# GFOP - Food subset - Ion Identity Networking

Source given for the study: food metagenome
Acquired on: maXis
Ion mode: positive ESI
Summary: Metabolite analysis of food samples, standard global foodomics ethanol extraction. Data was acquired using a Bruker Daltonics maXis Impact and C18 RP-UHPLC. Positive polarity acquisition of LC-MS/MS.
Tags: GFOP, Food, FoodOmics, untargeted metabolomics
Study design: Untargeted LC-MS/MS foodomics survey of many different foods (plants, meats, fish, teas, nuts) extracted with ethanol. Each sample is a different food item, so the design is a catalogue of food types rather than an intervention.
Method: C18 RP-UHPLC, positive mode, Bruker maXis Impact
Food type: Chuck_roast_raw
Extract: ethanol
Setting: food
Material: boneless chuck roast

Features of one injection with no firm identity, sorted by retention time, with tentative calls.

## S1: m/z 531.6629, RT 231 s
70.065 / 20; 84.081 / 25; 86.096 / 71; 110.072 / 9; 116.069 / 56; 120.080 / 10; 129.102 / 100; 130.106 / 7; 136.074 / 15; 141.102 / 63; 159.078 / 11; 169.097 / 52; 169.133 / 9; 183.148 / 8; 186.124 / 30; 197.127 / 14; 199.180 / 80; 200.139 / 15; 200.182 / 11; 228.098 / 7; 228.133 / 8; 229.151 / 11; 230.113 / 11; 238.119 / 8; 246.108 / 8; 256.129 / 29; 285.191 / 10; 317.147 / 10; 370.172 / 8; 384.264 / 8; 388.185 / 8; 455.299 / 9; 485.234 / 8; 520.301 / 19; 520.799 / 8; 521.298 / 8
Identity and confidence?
Small ions: 120.080 C8H10N+, 116.069 C5H10NO2+, 86.096 C5H12N+, 84.081 C5H10N+, 70.065 C4H8N+. No formula scored well. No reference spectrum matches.

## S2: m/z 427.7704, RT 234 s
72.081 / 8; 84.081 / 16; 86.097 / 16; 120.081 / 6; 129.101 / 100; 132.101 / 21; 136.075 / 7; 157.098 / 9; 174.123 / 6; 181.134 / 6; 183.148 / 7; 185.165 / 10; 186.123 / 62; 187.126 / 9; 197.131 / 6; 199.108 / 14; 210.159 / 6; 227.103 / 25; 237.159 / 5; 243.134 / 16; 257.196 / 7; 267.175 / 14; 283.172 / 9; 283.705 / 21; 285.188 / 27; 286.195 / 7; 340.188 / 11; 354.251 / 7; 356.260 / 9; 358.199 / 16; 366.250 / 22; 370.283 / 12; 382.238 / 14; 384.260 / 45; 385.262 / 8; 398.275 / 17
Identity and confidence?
Small ions: 120.081 C8H10N+, 86.097 C5H12N+, 84.081 C5H10N+, 72.081 C4H10N+. No formula scored well. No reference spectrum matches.

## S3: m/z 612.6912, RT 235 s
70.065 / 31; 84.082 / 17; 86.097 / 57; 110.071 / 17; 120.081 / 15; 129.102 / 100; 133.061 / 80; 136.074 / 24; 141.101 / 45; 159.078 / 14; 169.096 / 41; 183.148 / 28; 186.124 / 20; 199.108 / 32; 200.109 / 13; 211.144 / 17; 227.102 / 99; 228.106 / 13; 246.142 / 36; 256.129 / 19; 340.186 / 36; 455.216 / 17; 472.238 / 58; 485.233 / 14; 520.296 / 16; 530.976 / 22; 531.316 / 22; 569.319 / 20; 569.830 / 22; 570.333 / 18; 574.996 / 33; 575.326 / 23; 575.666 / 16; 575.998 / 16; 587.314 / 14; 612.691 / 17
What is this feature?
Small ions: 120.081 C8H10N+, 86.097 C5H12N+, 84.082 C5H10N+, 70.065 C4H8N+. No formula scored well. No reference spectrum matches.

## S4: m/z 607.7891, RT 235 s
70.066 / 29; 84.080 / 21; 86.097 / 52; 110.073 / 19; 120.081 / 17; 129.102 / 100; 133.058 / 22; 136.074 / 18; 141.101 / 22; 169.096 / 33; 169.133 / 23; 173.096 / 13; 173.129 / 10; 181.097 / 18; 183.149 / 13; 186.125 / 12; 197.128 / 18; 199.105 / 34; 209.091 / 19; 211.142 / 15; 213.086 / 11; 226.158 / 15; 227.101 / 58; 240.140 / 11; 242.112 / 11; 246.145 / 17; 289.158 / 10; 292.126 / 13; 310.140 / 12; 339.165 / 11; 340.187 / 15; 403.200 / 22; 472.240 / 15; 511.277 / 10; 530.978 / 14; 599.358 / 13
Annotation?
Small ions: 120.081 C8H10N+, 86.097 C5H12N+, 84.080 C5H10N+, 70.066 C4H8N+. No formula scored well. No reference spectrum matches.

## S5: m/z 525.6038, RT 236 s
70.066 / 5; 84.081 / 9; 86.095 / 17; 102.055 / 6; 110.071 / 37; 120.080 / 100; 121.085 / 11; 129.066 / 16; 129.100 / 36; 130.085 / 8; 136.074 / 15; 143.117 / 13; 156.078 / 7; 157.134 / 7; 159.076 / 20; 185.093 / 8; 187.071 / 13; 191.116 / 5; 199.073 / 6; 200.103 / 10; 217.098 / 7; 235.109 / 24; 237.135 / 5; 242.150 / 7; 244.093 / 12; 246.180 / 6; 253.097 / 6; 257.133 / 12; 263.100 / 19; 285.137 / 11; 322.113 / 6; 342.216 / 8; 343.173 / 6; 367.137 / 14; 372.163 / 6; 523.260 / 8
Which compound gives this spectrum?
Small ions: 157.134 C8H17N2O+, 120.080 C8H10N+, 102.055 C4H8NO2+, 86.095 C5H12N+, 84.081 C5H10N+, 70.066 C4H8N+. No formula scored well. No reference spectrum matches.

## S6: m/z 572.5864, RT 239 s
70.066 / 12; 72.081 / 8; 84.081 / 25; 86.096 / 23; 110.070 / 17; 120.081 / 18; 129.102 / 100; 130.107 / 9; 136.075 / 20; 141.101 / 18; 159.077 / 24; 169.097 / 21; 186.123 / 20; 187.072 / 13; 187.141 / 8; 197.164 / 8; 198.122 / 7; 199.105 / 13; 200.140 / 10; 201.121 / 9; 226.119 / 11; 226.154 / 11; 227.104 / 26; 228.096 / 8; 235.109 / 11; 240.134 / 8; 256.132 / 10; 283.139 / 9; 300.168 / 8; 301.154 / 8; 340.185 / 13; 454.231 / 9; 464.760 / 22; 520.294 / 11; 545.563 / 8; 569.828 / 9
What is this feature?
Small ions: 129.102 C6H13N2O+, 120.081 C8H10N+, 86.096 C5H12N+, 84.081 C5H10N+, 72.081 C4H10N+, 70.066 C4H8N+. No formula scored well. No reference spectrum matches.

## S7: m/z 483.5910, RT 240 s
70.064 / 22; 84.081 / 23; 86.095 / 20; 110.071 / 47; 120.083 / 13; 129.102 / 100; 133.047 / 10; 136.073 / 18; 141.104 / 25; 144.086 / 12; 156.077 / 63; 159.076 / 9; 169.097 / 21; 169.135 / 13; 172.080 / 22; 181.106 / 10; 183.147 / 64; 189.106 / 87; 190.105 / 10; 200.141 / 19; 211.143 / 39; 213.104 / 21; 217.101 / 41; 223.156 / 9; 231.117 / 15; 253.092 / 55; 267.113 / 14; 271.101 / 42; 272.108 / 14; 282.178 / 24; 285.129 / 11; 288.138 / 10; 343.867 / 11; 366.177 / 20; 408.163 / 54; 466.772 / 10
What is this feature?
Small ions: 86.095 C5H12N+, 84.081 C5H10N+, 70.064 C4H8N+. No formula scored well. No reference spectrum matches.

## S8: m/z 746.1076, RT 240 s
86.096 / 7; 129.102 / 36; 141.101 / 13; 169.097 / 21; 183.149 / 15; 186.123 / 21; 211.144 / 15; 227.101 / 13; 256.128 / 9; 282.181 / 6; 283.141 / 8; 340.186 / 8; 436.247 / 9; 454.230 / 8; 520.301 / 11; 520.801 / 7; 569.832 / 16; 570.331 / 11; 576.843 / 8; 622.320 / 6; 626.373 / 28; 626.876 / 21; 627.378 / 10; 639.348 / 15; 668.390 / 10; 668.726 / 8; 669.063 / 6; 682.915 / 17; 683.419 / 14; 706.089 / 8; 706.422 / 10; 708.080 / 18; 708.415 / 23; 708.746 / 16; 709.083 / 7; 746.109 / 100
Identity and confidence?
Small ions: 86.096 C5H12N+. No formula scored well. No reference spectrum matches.

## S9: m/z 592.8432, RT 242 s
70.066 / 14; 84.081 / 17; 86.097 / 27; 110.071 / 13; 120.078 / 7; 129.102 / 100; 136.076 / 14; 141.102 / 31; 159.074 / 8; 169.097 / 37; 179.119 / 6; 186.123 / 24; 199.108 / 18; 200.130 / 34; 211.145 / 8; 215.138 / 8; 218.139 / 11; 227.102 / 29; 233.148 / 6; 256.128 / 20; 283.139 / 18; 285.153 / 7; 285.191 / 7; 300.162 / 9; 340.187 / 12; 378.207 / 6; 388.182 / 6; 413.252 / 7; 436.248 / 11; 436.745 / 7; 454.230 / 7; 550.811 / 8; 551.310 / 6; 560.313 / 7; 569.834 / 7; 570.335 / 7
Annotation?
Small ions: 86.097 C5H12N+, 84.081 C5H10N+, 70.066 C4H8N+. No formula scored well. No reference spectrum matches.

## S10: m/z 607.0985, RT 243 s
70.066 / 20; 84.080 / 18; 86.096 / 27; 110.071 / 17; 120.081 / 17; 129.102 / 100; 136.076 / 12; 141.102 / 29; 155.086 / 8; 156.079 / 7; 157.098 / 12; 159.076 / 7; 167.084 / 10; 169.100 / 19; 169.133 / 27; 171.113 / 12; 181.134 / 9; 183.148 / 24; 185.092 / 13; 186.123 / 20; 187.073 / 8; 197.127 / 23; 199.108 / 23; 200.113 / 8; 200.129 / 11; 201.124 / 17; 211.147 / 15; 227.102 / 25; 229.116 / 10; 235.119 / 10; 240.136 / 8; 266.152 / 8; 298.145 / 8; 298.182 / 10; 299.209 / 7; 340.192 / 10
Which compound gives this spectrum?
Small ions: 155.086 C12H11+, 136.076 C8H10NO+, 120.081 C8H10N+, 86.096 C5H12N+, 84.080 C5H10N+, 70.066 C4H8N+. No formula scored well. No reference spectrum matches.

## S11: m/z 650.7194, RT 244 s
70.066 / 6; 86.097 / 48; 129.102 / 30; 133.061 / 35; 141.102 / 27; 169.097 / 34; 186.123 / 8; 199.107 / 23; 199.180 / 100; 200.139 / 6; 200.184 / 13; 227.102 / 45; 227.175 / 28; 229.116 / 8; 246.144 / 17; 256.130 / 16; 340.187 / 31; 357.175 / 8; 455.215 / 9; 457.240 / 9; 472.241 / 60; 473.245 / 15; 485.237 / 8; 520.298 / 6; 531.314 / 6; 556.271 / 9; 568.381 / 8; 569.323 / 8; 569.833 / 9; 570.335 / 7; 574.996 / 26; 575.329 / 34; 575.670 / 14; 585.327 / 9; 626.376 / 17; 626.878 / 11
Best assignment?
Small ions: 86.097 C5H12N+, 70.066 C4H8N+. No formula scored well. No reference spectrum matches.

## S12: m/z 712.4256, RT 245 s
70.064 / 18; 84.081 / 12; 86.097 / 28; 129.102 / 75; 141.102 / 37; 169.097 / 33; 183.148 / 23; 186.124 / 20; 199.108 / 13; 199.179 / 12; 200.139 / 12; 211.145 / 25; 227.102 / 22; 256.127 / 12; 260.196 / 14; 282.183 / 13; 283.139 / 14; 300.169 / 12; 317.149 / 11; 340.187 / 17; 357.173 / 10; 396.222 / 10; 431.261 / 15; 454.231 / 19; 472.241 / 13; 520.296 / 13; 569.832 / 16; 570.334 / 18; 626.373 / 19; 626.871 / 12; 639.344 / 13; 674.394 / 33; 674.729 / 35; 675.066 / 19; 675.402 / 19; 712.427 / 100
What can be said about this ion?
Small ions: 86.097 C5H12N+, 84.081 C5H10N+, 70.064 C4H8N+. No formula scored well. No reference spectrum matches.

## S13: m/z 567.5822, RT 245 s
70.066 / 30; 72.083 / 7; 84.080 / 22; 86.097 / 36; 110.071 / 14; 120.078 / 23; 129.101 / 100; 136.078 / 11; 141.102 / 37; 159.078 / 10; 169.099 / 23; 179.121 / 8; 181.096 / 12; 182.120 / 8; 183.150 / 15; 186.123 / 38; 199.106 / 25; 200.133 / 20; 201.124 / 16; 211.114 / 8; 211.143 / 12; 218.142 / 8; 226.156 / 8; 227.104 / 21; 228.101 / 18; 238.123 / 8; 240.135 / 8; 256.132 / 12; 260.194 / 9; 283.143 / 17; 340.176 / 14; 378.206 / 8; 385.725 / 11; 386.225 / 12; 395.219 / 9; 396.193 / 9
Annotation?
Small ions: 141.102 C7H13N2O+, 86.097 C5H12N+, 84.080 C5H10N+, 70.066 C4H8N+. No formula scored well. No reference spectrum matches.

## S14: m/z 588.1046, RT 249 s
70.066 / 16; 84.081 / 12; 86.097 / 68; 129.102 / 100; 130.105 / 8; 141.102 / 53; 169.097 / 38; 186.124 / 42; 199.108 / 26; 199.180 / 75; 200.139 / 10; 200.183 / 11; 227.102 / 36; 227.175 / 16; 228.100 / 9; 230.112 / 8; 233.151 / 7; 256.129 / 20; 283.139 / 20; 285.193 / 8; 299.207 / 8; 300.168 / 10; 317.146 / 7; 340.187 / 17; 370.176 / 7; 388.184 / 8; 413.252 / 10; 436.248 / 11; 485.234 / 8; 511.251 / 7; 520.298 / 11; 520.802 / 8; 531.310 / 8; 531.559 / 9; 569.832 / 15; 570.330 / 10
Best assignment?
Small ions: 86.097 C5H12N+, 84.081 C5H10N+, 70.066 C4H8N+. Formula candidates: C18H27N3O17P+ (score 0.09, explains 84%). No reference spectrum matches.

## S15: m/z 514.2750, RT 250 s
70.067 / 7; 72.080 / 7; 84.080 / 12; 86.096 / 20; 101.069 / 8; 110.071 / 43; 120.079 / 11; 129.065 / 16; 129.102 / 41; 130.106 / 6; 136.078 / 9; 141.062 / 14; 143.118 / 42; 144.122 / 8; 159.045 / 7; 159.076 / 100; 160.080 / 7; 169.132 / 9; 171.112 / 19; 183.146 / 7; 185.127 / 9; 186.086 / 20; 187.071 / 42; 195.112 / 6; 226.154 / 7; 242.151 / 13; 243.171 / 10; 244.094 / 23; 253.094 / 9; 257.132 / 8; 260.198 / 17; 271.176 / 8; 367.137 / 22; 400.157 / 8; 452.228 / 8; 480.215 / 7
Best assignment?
Small ions: 143.118 C7H15N2O+, 86.096 C5H12N+, 84.080 C5H10N+, 72.080 C4H10N+. No formula scored well. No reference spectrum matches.

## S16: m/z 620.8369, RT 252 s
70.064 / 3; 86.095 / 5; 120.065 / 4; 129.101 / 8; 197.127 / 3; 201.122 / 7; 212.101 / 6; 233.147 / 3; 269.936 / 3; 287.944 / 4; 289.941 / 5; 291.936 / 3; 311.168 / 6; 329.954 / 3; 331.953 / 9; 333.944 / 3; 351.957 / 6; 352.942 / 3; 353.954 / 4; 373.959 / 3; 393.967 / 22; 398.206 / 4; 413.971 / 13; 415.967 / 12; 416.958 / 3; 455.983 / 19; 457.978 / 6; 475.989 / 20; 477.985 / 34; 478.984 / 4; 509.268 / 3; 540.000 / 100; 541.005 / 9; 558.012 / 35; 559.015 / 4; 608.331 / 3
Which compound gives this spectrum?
Reads as inorganic or metal-containing ion.
